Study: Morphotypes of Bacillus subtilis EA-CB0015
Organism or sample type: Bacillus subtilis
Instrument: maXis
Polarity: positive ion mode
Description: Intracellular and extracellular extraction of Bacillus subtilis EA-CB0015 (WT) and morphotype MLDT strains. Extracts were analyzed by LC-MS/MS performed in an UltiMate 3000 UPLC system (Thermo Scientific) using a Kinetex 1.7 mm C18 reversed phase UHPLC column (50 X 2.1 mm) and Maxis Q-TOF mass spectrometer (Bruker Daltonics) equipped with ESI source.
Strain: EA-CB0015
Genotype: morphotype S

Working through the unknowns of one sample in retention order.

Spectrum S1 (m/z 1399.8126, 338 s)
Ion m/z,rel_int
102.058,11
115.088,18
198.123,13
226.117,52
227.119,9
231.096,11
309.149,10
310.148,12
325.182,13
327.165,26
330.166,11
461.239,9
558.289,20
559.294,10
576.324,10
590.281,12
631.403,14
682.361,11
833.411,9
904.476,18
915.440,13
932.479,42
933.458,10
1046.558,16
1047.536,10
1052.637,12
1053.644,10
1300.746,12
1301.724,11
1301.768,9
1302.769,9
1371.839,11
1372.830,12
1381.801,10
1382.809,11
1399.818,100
Mass differences fit H2O to 1381.801. By mass alone: 115.088 C5H11N2O+.

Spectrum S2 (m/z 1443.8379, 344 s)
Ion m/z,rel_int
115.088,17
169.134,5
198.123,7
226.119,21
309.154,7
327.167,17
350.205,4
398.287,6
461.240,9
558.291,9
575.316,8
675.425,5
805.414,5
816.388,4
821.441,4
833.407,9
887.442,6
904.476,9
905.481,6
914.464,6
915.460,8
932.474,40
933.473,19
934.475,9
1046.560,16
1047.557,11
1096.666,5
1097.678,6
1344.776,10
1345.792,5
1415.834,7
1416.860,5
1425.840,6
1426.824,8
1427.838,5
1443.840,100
Mass differences fit NH3 to 1426.824, H2O to 1425.840. Tentatively Lyngbyacyclamide A, CCCCCCCC1CC(=O)NC(C(C)C)C(=O)NC(C(O)C(C)C)C(=O)NC(CCO)C(=O)NC(CC(C)C)C(=O)NC(CCC(N)=O)C(=O)N(C)C(C(C)CC)C(=O)NC(C(O)C(N)=O)C(=O)NC(C(C)O)C(=O)N2CCCC2C(=O)NC(Cc2ccccc2)C(=O)NC(C(C)O)C(=O)N1 or a related isomer (C69H114N14O19, [M+H]+).

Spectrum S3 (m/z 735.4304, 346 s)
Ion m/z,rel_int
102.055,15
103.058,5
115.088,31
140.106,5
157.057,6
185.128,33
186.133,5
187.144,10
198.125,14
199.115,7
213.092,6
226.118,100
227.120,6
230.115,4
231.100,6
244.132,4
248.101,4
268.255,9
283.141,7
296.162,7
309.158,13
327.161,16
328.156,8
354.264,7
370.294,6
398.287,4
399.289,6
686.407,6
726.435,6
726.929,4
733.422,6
By mass alone: 115.088 C5H11N2O+, 102.055 C4H8NO2+.

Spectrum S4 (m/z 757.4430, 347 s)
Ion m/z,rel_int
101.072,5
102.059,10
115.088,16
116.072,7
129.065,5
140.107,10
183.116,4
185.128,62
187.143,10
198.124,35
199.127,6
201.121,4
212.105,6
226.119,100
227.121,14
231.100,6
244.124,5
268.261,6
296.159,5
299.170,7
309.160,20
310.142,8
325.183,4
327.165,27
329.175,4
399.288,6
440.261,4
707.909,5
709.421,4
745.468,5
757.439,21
By mass alone: 116.072 C5H10NO2+, 115.088 C5H11N2O+.

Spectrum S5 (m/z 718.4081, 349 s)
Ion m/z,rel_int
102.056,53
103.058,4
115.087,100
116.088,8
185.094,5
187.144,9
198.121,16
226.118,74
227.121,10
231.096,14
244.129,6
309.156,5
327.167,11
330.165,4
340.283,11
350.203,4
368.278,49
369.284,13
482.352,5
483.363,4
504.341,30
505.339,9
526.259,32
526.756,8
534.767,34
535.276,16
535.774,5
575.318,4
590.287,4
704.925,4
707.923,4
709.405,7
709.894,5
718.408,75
By mass alone: 115.087 C5H11N2O+, 102.056 C4H8NO2+.

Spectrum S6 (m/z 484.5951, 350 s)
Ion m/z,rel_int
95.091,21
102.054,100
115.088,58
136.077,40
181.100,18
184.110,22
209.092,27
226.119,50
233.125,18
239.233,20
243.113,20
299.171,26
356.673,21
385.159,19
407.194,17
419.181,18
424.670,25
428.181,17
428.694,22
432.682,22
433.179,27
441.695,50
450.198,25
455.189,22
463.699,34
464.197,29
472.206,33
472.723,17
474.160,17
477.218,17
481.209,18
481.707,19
By mass alone: 115.088 C5H11N2O+, 102.054 C4H8NO2+.

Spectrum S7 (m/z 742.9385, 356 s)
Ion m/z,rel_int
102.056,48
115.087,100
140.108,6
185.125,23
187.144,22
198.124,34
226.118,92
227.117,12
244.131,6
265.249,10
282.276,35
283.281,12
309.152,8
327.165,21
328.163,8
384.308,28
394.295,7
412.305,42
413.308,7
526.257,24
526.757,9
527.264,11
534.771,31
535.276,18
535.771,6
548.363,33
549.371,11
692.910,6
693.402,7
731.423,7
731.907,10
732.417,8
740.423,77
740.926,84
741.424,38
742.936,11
By mass alone: 115.087 C5H11N2O+, 102.056 C4H8NO2+.

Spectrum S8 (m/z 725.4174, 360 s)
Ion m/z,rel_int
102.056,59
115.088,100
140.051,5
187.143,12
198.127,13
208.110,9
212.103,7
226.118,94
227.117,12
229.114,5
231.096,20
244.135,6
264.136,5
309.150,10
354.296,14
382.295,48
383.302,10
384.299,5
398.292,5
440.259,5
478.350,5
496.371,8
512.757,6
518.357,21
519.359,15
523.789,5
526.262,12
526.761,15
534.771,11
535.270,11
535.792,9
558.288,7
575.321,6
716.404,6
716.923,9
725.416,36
By mass alone: 115.088 C5H11N2O+, 102.056 C4H8NO2+.

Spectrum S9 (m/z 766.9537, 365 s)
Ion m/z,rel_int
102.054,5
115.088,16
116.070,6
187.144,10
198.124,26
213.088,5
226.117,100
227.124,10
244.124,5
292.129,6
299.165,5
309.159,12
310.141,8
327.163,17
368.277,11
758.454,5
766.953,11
By mass alone: 116.070 C5H10NO2+, 115.088 C5H11N2O+.

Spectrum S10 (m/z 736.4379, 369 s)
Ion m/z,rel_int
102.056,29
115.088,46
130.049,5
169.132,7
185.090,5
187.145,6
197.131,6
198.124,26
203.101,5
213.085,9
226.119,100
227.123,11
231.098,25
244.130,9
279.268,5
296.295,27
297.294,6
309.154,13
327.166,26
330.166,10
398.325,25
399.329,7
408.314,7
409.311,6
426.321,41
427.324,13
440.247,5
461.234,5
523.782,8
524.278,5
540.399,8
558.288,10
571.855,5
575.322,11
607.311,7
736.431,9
By mass alone: 115.088 C5H11N2O+, 102.056 C4H8NO2+.

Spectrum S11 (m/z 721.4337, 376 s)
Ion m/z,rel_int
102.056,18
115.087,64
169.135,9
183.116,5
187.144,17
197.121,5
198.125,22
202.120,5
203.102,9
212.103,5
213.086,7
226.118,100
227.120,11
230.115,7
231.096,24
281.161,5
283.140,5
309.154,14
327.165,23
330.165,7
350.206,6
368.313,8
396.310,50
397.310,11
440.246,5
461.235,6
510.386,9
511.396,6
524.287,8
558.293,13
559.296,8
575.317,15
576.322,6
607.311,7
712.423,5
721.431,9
By mass alone: 115.087 C5H11N2O+, 102.056 C4H8NO2+.

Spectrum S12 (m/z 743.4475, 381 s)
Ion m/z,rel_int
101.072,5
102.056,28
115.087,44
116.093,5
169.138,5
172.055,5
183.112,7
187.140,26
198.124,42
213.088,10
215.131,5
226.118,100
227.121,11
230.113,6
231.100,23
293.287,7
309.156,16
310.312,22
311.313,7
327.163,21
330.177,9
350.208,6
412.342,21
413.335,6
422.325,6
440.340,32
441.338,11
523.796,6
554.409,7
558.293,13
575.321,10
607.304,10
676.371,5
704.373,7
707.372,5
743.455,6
By mass alone: 115.087 C5H11N2O+, 102.056 C4H8NO2+, 101.072 C4H9N2O+.

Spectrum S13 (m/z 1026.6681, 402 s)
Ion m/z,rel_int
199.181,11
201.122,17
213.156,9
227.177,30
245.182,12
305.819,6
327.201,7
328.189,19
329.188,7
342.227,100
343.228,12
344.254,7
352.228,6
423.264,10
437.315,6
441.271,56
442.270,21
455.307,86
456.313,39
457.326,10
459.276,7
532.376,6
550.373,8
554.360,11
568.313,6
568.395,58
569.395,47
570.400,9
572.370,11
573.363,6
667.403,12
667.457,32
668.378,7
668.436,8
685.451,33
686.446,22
Peaks explained: 227.177 C12H23N2O2+, 199.181 C11H23N2O+. Tentatively CC(C)CCCCCCCC(O)CC(=O)NC(CCC(=O)O)C(=O)NC(CC(C)C)C(=O)NC(CC(C)C)C(=O)NC(C(=O)NC(CC(=O)O)C(=O)NC(CC(C)C)C(=O)NC(CC(C)C)C(=O)O)C(C)C or a related isomer (C51H91N7O14, [M+H]+).
Chance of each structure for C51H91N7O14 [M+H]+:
CC(C)CCCCCCCC(O)CC(=O)NC(CCC(=O)O)C(=O)NC(CC(C)C)C(=O)NC(CC(C)C)C(=O)NC(C(=O)NC(CC(=O)O)C(=O)NC(CC(C)C)C(=O)NC(CC(C)C)C(=O)O)C(C)C, p=31%
not listed, p=69%

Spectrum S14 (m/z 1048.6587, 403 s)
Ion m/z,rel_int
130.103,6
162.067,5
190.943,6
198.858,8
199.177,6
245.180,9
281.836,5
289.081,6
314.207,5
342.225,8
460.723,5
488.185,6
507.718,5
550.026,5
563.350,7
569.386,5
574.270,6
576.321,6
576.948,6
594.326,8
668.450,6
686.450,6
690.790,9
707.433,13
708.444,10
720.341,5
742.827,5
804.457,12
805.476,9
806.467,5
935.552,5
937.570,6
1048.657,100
Ion C51H91N7NaO14+, likely [M+Na]+ of C51H91N7O14; structure open. Another ion of the same compound would help confirm this.

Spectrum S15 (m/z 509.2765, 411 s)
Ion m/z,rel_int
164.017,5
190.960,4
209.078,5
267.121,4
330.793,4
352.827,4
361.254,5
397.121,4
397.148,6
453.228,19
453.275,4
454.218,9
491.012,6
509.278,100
Best ion formula, uncertain: C29H43NaO4P+. Another ion of the same compound would help confirm this.

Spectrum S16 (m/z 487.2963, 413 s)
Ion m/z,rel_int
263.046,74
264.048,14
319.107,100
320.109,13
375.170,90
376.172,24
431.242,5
[M+H]+ of C29H43O4P; best candidate, uncertain: CC(C)(C)c1cc2c(c(C(C)(C)C)c1)OP(=O)(O)Oc1c(cc(C(C)(C)C)cc1C(C)(C)C)C2. A better scan would help confirm this.
Chance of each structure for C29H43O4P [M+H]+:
CC(C)(C)c1cc2c(c(C(C)(C)C)c1)OP(=O)(O)Oc1c(cc(C(C)(C)C)cc1C(C)(C)C)C2, p=53%
not listed, p=47%
